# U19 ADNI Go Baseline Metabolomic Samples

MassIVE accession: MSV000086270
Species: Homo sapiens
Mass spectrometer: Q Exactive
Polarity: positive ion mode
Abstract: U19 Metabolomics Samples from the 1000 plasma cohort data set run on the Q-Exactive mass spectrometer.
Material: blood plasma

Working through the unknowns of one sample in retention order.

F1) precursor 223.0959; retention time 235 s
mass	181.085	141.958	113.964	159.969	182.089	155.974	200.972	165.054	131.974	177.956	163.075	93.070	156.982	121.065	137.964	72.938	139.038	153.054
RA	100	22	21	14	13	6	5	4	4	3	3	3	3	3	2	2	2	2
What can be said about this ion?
C12H15O4+; most likely C12H14O4 as [M+H]+. No structure assigned. Estimated probability 0.88.
Structure candidates, most likely first: CMPF, CCCc1oc(CCC(=O)O)c(C(=O)O)c1C as [M+H-H2O]+: 0.10; (5-hydroxy-4-methoxy-2-prop-1-enylphenyl) acetate, CC=Cc1cc(OC)c(O)cc1OC(C)=O as [M+H]+: 0.05; 6-hydroxy-7-methoxy-4,4-dimethyl-3H-chromen-2-one, COc1cc2c(cc1O)C(C)(C)CC(=O)O2 as [M+H]+: 0.03; 5,7-dimethoxy-4-methyl-3,4-dihydrochromen-2-one, COc1cc(OC)c2c(c1)OC(=O)CC2C as [M+H]+: 0.03; none of these: 0.79
Peak assignments: m/z 181.085 C10H13O3+ (C2H2O lost); m/z 165.054 C9H9O3+ (C3H6O lost)

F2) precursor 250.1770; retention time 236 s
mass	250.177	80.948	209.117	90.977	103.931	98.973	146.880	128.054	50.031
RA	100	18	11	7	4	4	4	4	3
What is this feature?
Ion formula C13H25NNaO2+; adduct and structure open. Another ion of the same compound would help confirm this.

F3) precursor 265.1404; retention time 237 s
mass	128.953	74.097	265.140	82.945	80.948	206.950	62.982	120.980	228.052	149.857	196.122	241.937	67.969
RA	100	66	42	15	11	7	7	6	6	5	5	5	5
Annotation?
Ion formula probably C13H22NaO4+. Another ion of the same compound would help confirm this. Some main peaks are unassigned, so the spectrum may be mixed.
